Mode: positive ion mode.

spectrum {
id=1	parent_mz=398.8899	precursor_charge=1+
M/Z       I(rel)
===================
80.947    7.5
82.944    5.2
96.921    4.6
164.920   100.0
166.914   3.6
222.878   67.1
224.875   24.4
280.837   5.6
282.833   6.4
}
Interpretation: Likely inorganic or metal-containing ion. (p = 0.80). Retention time: 35 s.

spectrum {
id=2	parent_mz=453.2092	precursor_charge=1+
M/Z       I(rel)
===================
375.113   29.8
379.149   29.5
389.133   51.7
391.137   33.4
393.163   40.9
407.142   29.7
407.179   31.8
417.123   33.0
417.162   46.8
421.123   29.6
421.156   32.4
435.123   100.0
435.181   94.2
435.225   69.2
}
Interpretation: The ion is C18H38KO10+. This ion alone may not settle the call. Retention time: 209 s.

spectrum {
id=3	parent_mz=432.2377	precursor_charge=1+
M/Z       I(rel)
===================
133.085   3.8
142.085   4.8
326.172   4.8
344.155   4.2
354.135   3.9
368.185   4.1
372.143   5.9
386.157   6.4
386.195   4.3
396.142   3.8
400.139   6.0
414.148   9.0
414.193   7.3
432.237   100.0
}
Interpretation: Losses from the precursor: C2H6O to 386.195. Retention time: 290 s.

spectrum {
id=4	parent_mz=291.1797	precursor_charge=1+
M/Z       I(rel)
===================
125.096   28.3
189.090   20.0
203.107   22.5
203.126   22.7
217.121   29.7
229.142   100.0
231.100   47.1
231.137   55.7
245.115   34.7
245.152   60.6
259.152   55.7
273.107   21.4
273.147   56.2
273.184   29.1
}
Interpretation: The ion is C14H27O6+. This scan alone may not settle the call. Retention time: 391 s.

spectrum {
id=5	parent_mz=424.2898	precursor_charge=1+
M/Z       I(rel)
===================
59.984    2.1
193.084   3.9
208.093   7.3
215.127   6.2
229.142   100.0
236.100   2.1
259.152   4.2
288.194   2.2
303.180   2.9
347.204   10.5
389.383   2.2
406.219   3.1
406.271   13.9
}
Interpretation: Candidate ion formulas, none certain: C20H42NO8+ 0.61. Assuming C20H42NO8+: fragments: 347.204 C17H31O7+, 229.142 C12H21O4+, 215.127 C11H19O4+. Retention time: 407 s.

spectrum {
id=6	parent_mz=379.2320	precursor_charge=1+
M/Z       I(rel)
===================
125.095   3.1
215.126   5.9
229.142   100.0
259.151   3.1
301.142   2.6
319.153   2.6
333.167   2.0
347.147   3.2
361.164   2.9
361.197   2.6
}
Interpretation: [M+H]+ of C18H34O8; a weak lead is O=C(O)CCCCCCCCC(=O)OCCOCCOCCOCCO or something close to it. (p = 0.52). Retention time: 407 s.
Peaks: m/z 215.126 C11H19O4+; m/z 229.142 C12H21O4+
Possible structures for C18H34O8 [M+H]+ (probability): O=C(O)CCCCCCCCC(=O)OCCOCCOCCOCCO 0.29; other 0.71

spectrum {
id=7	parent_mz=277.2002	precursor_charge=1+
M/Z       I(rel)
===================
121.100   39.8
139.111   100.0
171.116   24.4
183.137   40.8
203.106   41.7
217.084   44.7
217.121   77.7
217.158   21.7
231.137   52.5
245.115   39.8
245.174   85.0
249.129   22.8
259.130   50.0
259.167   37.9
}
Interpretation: Ion formula probably C14H29O5+. Retention time: 421 s.

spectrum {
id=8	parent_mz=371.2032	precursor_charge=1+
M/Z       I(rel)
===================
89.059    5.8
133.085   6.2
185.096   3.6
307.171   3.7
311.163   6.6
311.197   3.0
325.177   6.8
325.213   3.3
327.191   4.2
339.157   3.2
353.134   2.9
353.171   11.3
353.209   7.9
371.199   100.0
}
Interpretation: Low-mass fragments fit 133.085 C6H13O3+, 89.059 C4H9O2+. Commonly read as 133.085 (polyethylene glycol unit), 89.059 (polyethylene glycol unit), though other structures fit. Retention time: 442 s.

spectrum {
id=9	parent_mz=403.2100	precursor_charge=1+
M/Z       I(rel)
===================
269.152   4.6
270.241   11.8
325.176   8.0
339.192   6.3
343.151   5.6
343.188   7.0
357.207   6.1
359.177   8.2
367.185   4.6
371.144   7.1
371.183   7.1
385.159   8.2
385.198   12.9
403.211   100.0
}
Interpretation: Ion formula probably C23H31O6+. (p = 0.81). Retention time: 446 s.
Peaks: m/z 269.152 C18H21O2+; m/z 339.192 C22H27O3+; m/z 343.151 C20H23O5+; m/z 343.188 C21H27O4+; m/z 371.183 C22H27O5+; m/z 385.198 C23H29O5+; m/z 403.211 precursor

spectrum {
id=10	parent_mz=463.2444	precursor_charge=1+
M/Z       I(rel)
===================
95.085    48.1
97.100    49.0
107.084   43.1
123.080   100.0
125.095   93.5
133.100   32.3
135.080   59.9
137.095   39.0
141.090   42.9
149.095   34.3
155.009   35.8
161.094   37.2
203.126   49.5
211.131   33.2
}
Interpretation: Low-mass fragments fit 149.095 C10H13O+, 135.080 C9H11O+, 133.100 C10H13+, 125.095 C8H13O+, 123.080 C8H11O+, 107.084 C8H11+, 97.100 C7H13+, 95.085 C7H11+. Retention time: 509 s.

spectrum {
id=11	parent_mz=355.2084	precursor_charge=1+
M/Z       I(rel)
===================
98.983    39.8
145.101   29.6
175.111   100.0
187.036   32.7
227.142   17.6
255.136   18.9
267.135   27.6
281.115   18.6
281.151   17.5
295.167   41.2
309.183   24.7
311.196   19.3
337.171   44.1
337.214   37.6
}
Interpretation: Low-mass fragments fit 145.101 C11H13+. Retention time: 512 s.

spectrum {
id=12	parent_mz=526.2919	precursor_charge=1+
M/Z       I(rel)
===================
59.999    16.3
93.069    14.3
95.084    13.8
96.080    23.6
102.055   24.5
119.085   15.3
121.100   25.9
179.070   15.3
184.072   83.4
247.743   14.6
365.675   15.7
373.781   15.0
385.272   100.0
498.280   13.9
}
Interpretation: Ion formula probably C27H45NO7P+. (p = 0.80). Retention time: 537 s.
Peaks: m/z 93.069 C7H9+; m/z 95.084 C7H11+; m/z 96.080 C6H10N+; m/z 102.055 C4H8NO2+; m/z 119.085 C9H11+; m/z 121.100 C9H13+; m/z 179.070 C10H11O3+; m/z 184.072 C5H15NO4P+; m/z 385.272 C25H37O3+

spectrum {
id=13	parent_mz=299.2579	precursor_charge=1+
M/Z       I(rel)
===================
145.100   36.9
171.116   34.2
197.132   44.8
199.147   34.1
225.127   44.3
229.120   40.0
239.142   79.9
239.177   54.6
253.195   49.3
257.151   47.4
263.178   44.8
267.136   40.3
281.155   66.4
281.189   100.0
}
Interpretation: Ion formula probably C18H35O3+. Retention time: 542 s.

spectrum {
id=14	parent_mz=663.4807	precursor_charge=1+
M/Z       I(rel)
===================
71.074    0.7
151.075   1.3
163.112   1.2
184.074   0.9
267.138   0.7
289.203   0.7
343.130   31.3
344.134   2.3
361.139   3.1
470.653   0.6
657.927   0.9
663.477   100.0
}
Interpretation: Ion formula probably C37H68NaO8+. This ion alone may not settle the call. Retention time: 542 s.

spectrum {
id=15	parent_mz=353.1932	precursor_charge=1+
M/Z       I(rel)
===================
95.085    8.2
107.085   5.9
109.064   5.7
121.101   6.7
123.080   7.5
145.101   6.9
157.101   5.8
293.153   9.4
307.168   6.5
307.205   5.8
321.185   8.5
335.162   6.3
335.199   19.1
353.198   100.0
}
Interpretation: Low-mass fragments fit 157.101 C12H13+, 123.080 C8H11O+, 121.101 C9H13+, 109.064 C7H9O+, 107.085 C8H11+, 95.085 C7H11+. Retention time: 551 s.

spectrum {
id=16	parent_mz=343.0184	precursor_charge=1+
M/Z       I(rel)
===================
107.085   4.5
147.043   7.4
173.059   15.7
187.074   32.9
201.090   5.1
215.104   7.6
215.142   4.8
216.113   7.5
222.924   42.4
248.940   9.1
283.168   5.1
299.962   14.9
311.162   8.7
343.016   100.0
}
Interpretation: Reads as calcium adduct ion (CaC9H14NO9Na+). (p = 0.52). Retention time: 570 s.

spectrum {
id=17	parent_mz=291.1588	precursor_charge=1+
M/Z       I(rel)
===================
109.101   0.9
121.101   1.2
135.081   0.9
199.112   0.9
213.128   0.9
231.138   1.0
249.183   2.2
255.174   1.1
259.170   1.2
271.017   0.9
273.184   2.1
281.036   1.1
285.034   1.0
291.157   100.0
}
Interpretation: Ion formula probably C17H23O4+. Retention time: 578 s.

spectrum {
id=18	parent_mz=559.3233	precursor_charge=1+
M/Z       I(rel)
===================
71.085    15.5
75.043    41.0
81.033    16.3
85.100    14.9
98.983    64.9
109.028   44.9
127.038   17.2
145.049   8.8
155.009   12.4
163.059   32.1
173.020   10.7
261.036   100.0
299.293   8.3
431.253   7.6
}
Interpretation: Tentatively the lipid LPI O-16:0 (C25H51O11P, [M+H]+). (p = 0.66). Retention time: 590 s.
Peaks: m/z 71.085 C5H11+; m/z 75.043 C3H7O2+; m/z 81.033 C5H5O+; m/z 85.100 C6H13+; m/z 98.983 H4O4P+; m/z 109.028 C6H5O2+; m/z 127.038 C6H7O3+; m/z 145.049 C6H9O4+; m/z 155.009 C3H8O5P+; m/z 163.059 C6H11O5+; m/z 173.020 C3H10O6P+; m/z 261.036 C6H14O9P+; m/z 299.293 C19H39O2+; m/z 431.253 C22H40O6P+

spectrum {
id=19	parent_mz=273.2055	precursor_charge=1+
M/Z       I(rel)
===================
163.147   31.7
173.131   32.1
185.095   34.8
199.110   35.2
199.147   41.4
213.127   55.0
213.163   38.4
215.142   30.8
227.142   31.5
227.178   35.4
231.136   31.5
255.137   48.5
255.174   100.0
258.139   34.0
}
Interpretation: Ion formula probably C15H29O4+. The call may need more than this one scan. Retention time: 592 s.

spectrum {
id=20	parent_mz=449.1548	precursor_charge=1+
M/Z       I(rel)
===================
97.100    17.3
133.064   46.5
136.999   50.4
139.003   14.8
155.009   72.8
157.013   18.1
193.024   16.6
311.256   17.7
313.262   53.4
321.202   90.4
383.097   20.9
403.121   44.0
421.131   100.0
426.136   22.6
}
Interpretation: Low-mass fragments fit 97.100 C7H13+. Retention time: 594 s.

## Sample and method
Source given for the study: environmental samples
Instrument: LTQ Orbitrap Elite
Setting: pier ocean water
Latitude and longitude as deposited: 32.58 N, 117.14 W
Material: seawater or river water
Method: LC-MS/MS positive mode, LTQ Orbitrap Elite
Extract: PPL solid-phase extraction
Site: Imperial Beach
Title: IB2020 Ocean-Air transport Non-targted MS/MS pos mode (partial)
